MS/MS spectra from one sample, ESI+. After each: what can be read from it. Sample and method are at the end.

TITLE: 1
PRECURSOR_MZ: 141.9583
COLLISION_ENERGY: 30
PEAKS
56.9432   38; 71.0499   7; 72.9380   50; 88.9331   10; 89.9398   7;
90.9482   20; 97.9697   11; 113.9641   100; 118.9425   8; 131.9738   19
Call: Reads as inorganic or metal-containing ion. It comes off at 21.8 min.

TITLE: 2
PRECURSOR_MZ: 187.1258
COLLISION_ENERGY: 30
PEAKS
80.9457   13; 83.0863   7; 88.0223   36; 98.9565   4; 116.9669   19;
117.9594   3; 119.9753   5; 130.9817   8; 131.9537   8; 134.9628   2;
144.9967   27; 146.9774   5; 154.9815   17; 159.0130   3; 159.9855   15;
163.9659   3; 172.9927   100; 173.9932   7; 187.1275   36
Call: Ion C9H19N2S+, likely [M+H]+ of C9H18N2S; structure open. Some main peaks are unassigned, so the spectrum may be mixed. The spectrum may be mixed. It comes off at 21.8 min.

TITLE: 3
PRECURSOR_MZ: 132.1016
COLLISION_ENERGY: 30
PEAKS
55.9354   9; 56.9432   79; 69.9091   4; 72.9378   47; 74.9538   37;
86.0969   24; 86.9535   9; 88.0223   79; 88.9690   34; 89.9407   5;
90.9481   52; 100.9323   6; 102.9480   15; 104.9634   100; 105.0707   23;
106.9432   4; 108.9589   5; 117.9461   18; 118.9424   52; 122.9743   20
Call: The ion is C6H14NO2+. Some main peaks are unassigned, so the spectrum may be mixed. It comes off at 21.8 min.

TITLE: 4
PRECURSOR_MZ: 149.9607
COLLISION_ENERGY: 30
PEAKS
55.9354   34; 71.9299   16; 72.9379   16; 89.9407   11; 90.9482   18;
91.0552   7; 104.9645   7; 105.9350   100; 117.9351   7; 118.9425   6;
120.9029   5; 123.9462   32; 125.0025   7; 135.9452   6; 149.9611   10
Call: Reads as inorganic or metal-containing ion. It comes off at 21.8 min.

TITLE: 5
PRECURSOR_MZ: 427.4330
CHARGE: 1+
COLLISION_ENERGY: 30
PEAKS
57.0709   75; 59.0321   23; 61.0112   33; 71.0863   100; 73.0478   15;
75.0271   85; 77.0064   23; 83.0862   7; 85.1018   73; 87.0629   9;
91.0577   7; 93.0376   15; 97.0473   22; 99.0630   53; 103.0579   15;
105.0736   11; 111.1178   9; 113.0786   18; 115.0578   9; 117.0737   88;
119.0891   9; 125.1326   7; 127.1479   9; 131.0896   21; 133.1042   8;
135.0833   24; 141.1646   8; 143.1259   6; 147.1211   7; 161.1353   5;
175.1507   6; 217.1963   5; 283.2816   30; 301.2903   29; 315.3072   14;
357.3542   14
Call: By mass alone: 141.1646 C10H21+, 125.1326 C9H17+, 111.1178 C8H15+, 85.1018 C6H13+, 83.0862 C6H11+, 71.0863 C5H11+. It comes off at 21.9 min.

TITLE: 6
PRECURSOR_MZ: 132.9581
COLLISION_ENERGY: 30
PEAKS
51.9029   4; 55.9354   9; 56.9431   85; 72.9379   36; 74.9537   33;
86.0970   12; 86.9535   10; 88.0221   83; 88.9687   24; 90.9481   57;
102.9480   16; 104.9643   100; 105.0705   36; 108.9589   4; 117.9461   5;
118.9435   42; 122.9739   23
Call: Reads as inorganic or metal-containing ion. It comes off at 21.9 min.

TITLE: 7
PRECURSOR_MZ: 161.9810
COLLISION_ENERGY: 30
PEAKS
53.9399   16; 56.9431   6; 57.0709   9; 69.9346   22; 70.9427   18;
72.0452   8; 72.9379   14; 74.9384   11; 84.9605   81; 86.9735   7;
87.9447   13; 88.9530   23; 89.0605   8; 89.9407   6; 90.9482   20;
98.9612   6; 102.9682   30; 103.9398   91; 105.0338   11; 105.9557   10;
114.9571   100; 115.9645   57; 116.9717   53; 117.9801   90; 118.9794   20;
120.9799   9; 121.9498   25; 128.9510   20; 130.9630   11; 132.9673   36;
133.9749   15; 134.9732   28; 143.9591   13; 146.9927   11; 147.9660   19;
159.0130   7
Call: Reads as inorganic or metal-containing ion. It comes off at 21.9 min.

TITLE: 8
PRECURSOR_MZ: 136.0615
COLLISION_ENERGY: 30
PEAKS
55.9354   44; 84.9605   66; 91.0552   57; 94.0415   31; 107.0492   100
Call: Ion formula probably C5H6N5+. Possibly formed in the source. It comes off at 21.9 min.

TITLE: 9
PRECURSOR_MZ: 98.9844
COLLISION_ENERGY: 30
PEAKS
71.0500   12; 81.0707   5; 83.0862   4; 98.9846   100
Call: Ion formula probably C2H4KO2+. Possibly formed in the source. It comes off at 21.9 min.

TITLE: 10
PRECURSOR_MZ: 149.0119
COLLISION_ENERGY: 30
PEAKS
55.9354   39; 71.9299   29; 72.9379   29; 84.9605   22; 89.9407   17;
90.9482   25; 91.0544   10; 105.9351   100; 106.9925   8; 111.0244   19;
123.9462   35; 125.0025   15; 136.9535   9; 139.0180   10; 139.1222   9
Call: Reads as inorganic or metal-containing ion. It comes off at 21.9 min.

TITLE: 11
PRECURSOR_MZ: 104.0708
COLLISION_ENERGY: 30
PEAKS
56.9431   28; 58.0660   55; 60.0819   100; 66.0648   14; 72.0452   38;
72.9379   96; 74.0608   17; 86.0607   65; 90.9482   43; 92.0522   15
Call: Ion C4H10NO2+, likely [M+H]+ of C4H9NO2; structure open. It comes off at 22.0 min.
Assigned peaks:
- 58.0660: C3H8N+ (loss of CH2O2)
- 60.0819: C3H10N+ (loss of CO2)
- 72.0452: C3H6NO+ (loss of CH4O)
- 74.0608: C3H8NO+ (loss of CH2O)
- 86.0607: C4H8NO+ (loss of H2O)

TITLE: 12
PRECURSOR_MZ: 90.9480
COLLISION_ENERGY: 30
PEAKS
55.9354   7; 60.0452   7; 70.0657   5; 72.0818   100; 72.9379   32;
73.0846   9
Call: Losses from the precursor: H2O to 72.9379. It comes off at 22.0 min.

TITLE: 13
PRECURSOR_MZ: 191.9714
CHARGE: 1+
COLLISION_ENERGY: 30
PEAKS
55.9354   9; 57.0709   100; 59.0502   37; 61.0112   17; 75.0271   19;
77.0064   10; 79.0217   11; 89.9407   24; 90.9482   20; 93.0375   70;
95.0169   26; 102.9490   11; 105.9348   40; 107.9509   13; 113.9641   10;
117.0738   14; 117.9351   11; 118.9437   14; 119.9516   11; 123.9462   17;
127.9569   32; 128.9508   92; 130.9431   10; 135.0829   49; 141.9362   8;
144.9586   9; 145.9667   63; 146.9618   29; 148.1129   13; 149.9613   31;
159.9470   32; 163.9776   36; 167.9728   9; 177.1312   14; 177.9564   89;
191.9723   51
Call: Reads as inorganic or metal-containing ion. It comes off at 22.0 min.

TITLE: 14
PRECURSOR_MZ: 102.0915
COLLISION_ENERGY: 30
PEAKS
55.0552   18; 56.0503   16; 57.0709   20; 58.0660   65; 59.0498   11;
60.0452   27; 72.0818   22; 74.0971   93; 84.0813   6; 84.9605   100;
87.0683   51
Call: Ion formula probably C5H12NO+. It comes off at 22.0 min.
Assigned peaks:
- 55.0552: C4H7+ (loss of CH5NO)
- 56.0503: C3H6N+ (loss of C2H6O)
- 57.0709: C4H9+ (loss of CH3NO)
- 58.0660: C3H8N+ (loss of C2H4O)
- 59.0498: C3H7O+ (loss of C2H5N)
- 60.0452: C2H6NO+ (loss of C3H6)
- 72.0818: C4H10N+ (loss of CH2O)
- 74.0971: C4H12N+ (loss of CO)
- 84.0813: C5H10N+ (loss of H2O)

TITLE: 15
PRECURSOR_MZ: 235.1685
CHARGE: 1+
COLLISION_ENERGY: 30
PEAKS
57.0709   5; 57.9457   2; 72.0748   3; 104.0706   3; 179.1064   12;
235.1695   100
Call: Tentatively 3,5-Ditert-butyl-4-hydroxybenzaldehyde, CC(C)(C)c1cc(C=O)cc(C(C)(C)C)c1O (C15H22O2, [M+H]+). This scan alone may not settle the call. It comes off at 22.1 min.
Ranked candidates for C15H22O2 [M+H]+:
- 3,5-Ditert-butyl-4-hydroxybenzaldehyde, CC(C)(C)c1cc(C=O)cc(C(C)(C)C)c1O: 0.68
- 3,5-Di-tert-butylsalicylaldehyde, CC(C)(C)c1cc(C=O)c(O)c(C(C)(C)C)c1: 0.12
- other: 0.20
Assigned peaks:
- 57.0709: C4H9+
- 179.1064: C11H15O2+ (loss of C4H8)
- 235.1695: C15H23O2+ (precursor)

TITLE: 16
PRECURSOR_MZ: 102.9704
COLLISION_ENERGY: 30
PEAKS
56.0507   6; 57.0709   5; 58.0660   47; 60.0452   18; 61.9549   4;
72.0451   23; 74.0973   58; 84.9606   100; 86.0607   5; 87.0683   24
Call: Losses from the precursor: H2O to 84.9606. It comes off at 22.1 min.

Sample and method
Species: Homo sapiens
Acquired on: Agilent 6545 QTOF
Strain: MDA-MB-231
Genotype: control (empty vector)
Material: breast cancer cells
Extract: 80% methanol
Run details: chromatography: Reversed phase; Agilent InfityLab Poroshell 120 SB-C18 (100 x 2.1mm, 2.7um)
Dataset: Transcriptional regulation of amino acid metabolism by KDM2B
